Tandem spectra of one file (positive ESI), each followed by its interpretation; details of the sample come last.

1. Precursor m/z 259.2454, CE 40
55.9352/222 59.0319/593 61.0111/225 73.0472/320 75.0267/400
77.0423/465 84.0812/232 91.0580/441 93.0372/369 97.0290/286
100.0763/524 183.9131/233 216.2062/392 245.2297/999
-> Formula: undetermined. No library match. tR 1.9 min.

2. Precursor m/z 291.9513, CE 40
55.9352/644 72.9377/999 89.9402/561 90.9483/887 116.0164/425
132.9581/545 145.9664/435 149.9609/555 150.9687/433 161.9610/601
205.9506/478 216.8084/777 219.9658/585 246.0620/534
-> Likely inorganic or metal-containing ion. Confidence 0.80. tR 1.9 min.

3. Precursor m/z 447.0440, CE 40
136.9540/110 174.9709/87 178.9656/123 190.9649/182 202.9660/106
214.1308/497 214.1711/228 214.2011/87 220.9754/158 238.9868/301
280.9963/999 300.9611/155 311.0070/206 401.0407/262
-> Neutral losses: CH2O2 to 401.0407. Formula candidates: C17H20ClN2O6S2+ (score 0.19, explains 83%). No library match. tR 1.9 min.

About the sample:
Species: Triticum aestivum
Mass spectrometer: Thermo Q Exactive HF-X Orbitrap
Strain: Zhengmai 7698
Method: positive polarity, C18
Extract: 80% methanol
Material: grain
Sample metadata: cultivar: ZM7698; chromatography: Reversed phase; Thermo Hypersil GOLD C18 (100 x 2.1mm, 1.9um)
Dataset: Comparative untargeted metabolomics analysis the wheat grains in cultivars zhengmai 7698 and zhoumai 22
